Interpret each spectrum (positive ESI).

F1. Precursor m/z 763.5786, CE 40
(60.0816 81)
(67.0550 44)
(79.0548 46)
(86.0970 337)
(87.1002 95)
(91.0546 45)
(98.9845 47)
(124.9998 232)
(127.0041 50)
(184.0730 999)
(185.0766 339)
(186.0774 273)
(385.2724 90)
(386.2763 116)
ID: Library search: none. No confident formula. Fragments with one fitting formula: 86.0970 C5H12N+, 60.0816 C3H10N+. The spectrum may be mixed. tR 540 s.

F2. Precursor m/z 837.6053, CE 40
(60.0816 62) = C3H10N+
(71.0737 42)
(86.0969 310) = C5H12N+
(87.1002 48)
(98.9845 50) = H4O4P+
(124.9998 237) = C2H6O4P+
(184.0730 999) = C5H15NO4P+
(185.0765 172)
(186.0773 61)
ID: Best ion formula, uncertain: C47H86N2O8P+. Another ion of the same compound would help confirm this. The spectrum may be mixed. tR 542 s.

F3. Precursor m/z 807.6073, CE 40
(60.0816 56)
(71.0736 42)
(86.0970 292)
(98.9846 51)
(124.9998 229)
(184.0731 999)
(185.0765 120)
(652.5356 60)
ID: Best ion formula, uncertain: C47H85NO7P+. The spectrum may be mixed. tR 543 s.

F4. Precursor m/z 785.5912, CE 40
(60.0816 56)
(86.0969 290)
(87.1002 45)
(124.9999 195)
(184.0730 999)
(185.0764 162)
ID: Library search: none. No confident formula. Fragments with one fitting formula: 86.0969 C5H12N+, 60.0816 C3H10N+. tR 545 s.

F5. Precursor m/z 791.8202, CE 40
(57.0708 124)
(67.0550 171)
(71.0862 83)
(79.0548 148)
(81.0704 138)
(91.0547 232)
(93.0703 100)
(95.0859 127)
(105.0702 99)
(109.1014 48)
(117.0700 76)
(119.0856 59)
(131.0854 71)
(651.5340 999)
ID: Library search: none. No confident formula. Fragments with one fitting formula: 131.0854 C10H11+, 119.0856 C9H11+, 117.0700 C9H9+, 105.0702 C8H9+, 95.0859 C7H11+, 93.0703 C7H9+, 91.0547 C7H7+, 81.0704 C6H9+, 79.0548 C6H7+, 71.0862 C5H11+, 67.0550 C5H7+, 57.0708 C4H9+. Commonly read as 91.0547 (benzyl or tropylium), though other structures fit. tR 546 s.

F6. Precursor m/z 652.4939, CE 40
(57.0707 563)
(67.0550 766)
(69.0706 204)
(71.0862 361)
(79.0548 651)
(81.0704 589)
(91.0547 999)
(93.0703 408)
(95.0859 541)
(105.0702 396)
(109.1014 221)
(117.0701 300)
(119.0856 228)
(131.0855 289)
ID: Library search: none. Ranked ion formulas (unconfirmed): C41H66NO5+ (score 0.60, explains 96%). Under C41H66NO5+: assigned ions: 131.0855 C10H11+, 119.0856 C9H11+, 117.0701 C9H9+, 109.1014 C8H13+, 105.0702 C8H9+, 95.0859 C7H11+, 93.0703 C7H9+, 91.0547 C7H7+, 81.0704 C6H9+, 79.0548 C6H7+, 71.0862 C5H11+, 69.0706 C5H9+, 67.0550 C5H7+, 57.0707 C4H9+. The spectrum may be mixed. tR 546 s.

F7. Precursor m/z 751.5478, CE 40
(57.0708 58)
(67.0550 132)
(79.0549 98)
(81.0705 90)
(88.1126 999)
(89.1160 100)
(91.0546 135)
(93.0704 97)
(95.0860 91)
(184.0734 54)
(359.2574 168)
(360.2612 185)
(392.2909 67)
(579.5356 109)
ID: Best ion formula, uncertain: C43H77NO7P+. The selected precursor is its M+1 isotope peak. tR 547 s.

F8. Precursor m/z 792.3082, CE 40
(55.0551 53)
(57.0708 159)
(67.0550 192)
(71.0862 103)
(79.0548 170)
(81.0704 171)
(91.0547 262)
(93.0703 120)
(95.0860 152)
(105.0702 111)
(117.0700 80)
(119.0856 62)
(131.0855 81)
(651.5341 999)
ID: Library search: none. No confident formula. Fragments with one fitting formula: 131.0855 C10H11+, 119.0856 C9H11+, 117.0700 C9H9+, 105.0702 C8H9+, 95.0860 C7H11+, 93.0703 C7H9+, 91.0547 C7H7+, 81.0704 C6H9+, 79.0548 C6H7+, 71.0862 C5H11+, 67.0550 C5H7+, 57.0708 C4H9+, 55.0551 C4H7+. Commonly read as 91.0547 (benzyl or tropylium), though other structures fit. The spectrum may be mixed. tR 548 s.

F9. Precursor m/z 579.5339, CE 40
(55.0550 113) = C4H7+
(57.0707 456) = C4H9+
(67.0550 161) = C5H7+
(69.0706 103) = C5H9+
(71.0862 322) = C5H11+
(81.0705 249) = C6H9+
(83.0860 120) = C6H11+
(85.1017 132) = C6H13+
(95.0862 399) = C7H11+
(97.1017 65) = C7H13+
(109.1017 113) = C8H13+
(123.1169 58) = C9H15+
(543.8301 53)
(579.5339 999) = C37H71O4+ (precursor)
ID: Likely formula C37H72O5 ([M+H-H2O]+, ion C37H71O4+). Likely class: Glycerolipids. tR 550 s.

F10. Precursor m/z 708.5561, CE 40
(57.0708 398) = C4H9+
(67.0550 496) = C5H7+
(79.0549 392) = C6H7+
(81.0704 434) = C6H9+
(91.0548 343) = C7H7+
(93.0703 354) = C7H9+
(95.0860 348) = C7H11+
(327.0776 999)
(363.2885 779) = C23H39O3+
(383.1405 479)
(439.2010 772)
(495.2641 800)
(607.3907 649)
(663.4534 599)
ID: Ion formula C45H74NO5+; adduct and structure open. Likely class: Glycerolipids. tR 560 s.

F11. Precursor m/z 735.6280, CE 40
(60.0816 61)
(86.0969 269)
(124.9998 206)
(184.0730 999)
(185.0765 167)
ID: Likely the lipid SM 36:0;O2 (C41H85N2O6P, [M+H]+). The selected precursor is its M+2 isotope peak. The spectrum may be mixed. tR 564 s.

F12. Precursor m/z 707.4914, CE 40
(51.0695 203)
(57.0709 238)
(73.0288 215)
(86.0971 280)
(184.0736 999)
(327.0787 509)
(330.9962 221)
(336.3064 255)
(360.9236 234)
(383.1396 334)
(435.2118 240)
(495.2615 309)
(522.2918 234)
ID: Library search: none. No confident formula. Fragments with one fitting formula: 86.0971 C5H12N+, 73.0288 C3H5O2+, 57.0709 C4H9+. tR 571 s.

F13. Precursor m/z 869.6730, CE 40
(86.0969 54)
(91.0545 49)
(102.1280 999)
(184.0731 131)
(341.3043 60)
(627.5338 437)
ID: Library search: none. No confident formula. Fragments with one fitting formula: 102.1280 C6H16N+, 86.0969 C5H12N+. tR 582 s.

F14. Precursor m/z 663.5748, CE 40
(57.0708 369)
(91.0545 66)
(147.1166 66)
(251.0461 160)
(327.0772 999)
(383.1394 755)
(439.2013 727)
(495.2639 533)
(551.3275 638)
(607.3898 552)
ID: Best ion formula, uncertain: C41H76NO5+. The selected precursor is its M+1 isotope peak. The spectrum may be mixed. tR 596 s.

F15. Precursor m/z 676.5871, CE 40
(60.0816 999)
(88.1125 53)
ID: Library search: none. No confident formula. Fragments with one fitting formula: 88.1125 C5H14N+, 60.0816 C3H10N+. tR 596 s.

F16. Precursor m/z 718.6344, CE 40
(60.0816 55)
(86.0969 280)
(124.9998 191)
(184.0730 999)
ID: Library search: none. No confident formula. Fragments with one fitting formula: 86.0969 C5H12N+, 60.0816 C3H10N+. The spectrum may be mixed. tR 600 s.

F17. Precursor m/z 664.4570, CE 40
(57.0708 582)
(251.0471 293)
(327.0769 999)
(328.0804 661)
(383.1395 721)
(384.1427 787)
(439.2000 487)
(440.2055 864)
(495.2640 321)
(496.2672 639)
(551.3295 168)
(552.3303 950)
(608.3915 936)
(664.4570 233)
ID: Ion formula C42H64O4P+; adduct and structure open. The selected precursor is its M+1 isotope peak. tR 601 s.

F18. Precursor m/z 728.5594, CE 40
(57.0344 147) = C3H5O+
(57.0707 739) = C4H9+
(71.0862 457) = C5H11+
(85.1017 302) = C6H13+
(86.0971 102) = C5H12N+
(125.0006 59) = C2H6O4P+
(184.0738 269) = C5H15NO4P+
(410.3562 62)
(567.6666 63)
(587.5377 999)
ID: Best ion formula, uncertain: C41H79NO7P+. tR 602 s.

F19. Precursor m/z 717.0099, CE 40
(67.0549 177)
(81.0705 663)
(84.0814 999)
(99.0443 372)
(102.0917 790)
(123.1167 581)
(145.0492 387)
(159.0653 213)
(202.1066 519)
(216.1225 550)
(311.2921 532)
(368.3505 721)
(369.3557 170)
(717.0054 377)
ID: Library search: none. No confident formula. Fragments with one fitting formula: 123.1167 C9H15+, 84.0814 C5H10N+, 81.0705 C6H9+, 67.0549 C5H7+. Commonly read as 84.0814 (lysine or pipecolate immonium), though other structures fit. tR 604 s.

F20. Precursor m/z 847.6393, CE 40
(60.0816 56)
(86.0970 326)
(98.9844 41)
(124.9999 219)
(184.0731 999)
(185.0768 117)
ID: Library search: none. No confident formula. Fragments with one fitting formula: 86.0970 C5H12N+, 60.0816 C3H10N+. tR 607 s.

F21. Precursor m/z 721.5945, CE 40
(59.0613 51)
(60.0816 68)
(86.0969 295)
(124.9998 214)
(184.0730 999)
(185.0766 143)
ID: Ion formula C40H83NO7P+; adduct and structure open. Likely class: Glycerophospholipids. The selected precursor is its M+1 isotope peak. tR 607 s.

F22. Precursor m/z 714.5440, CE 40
(55.0551 162) = C4H7+
(67.0550 257) = C5H7+
(69.0705 154) = C5H9+
(79.0548 125) = C6H7+
(81.0704 288) = C6H9+
(83.0862 68) = C6H11+
(91.0548 83) = C7H7+
(93.0704 106) = C7H9+
(95.0860 252) = C7H11+
(105.0701 69) = C8H9+
(109.1014 76) = C8H13+
(280.2996 95) = C19H38N+
(337.2727 999)
(378.2759 216) = C19H41NO4P+
ID: Ion formula C40H77NO7P+; adduct and structure open. tR 609 s.

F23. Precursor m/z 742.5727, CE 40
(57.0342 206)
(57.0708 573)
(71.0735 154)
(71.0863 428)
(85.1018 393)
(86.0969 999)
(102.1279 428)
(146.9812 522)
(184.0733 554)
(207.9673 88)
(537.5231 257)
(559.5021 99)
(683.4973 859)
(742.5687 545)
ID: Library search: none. Ranked ion formulas (unconfirmed): C40H82NNaO7P+ (score 0.56, explains 90%). Top candidate: [M+Na]+ of C40H82NO7P. Under C40H82NNaO7P+: fragment formulas: 683.4973 C37H73NaO7P+, 537.5231 C35H69O3+, 146.9812 C2H5NaO4P+, 102.1279 C6H16N+, 86.0969 C5H12N+, 85.1018 C6H13+, 71.0863 C5H11+, 57.0708 C4H9+, 57.0342 C3H5O+. tR 629 s.

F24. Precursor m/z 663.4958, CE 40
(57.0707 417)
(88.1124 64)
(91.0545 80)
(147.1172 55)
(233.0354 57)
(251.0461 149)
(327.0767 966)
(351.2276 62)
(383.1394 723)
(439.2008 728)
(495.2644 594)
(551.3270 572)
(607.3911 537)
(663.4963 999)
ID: Ion formula C41H68NaO5+; adduct and structure open. Another ion of the same compound would help confirm this. Much of the strong signal is not assigned to this ion. tR 630 s.

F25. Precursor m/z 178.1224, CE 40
(58.0658 84) = C3H8N+ (C8H8O lost)
(73.0289 59)
(83.0347 43)
(88.0220 382)
(91.0547 227) = C7H7+ (C4H9NO lost)
(107.0730 40) = C7H9N+•
(119.0492 309) = C8H7O+ (C3H9N lost)
(121.0887 72) = C8H11N+•
(132.1009 45)
(149.1196 76) = C10H15N+•
(163.1346 64)
(178.1220 999) = C11H16NO+ (precursor)
ID: Ion formula C11H16NO+; adduct and structure open. tR 633 s.
Candidates for C11H16NO [M]+, with the chance of each: trimethyl(phenacyl)azanium, C[N+](C)(C)CC(=O)c1ccccc1 (0.29); trimethyl-(2-oxo-1-phenylethyl)azanium, C[N+](C)(C)C(C=O)c1ccccc1 (0.06); (4-formylphenyl)methyl-trimethylazanium, C[N+](C)(C)Cc1ccc(C=O)cc1 (0.05); none of these (0.60)

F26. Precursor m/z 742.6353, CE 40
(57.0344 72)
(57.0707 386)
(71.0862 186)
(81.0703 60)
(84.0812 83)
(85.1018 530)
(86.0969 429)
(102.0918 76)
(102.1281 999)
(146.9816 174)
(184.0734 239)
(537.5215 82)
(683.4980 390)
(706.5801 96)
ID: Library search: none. No confident formula. Fragments with one fitting formula: 102.1281 C6H16N+, 102.0918 C5H12NO+, 86.0969 C5H12N+, 85.1018 C6H13+, 84.0812 C5H10N+, 81.0703 C6H9+, 71.0862 C5H11+, 57.0707 C4H9+, 57.0344 C3H5O+. The spectrum may be mixed. tR 636 s.

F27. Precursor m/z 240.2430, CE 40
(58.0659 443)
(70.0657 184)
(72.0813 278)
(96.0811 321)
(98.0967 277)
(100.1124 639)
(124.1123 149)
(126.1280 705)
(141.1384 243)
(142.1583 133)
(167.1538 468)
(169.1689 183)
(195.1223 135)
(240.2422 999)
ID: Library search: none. Ranked ion formulas (unconfirmed): C14H30N3+ (score 0.87, explains 79%). Top candidate: [M+H]+ of C14H29N3. Under C14H30N3+: fragments: 167.1538 C10H19N2+, 141.1384 C8H17N2+, 126.1280 C8H16N+, 124.1123 C8H14N+, 100.1124 C6H14N+, 98.0967 C6H12N+, 96.0811 C6H10N+, 72.0813 C4H10N+, 70.0657 C4H8N+, 58.0659 C3H8N+. tR 638 s.

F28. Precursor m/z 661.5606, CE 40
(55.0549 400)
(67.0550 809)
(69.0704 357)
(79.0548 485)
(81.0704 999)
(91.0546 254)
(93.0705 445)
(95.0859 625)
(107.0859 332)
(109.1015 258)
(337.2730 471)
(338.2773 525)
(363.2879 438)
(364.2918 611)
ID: Best ion formula, uncertain: C41H74NO5+. tR 643 s.

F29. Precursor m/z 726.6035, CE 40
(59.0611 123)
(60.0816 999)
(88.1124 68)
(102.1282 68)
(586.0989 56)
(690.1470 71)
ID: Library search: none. No confident formula. Fragments with one fitting formula: 102.1282 C6H16N+, 88.1124 C5H14N+, 60.0816 C3H10N+, 59.0611 C2H7N2+. tR 646 s.

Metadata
Species: Mus musculus
Acquired on: Thermo Q Exactive Plus Orbitrap
Material: heart
Treatment: sham surgery (control)
Time: 2 weeks post-surgery
Genotype: Fgf21 floxed control (wild type)
Method: positive ion mode, reversed phase C18
This injection: surgery: Sham
Data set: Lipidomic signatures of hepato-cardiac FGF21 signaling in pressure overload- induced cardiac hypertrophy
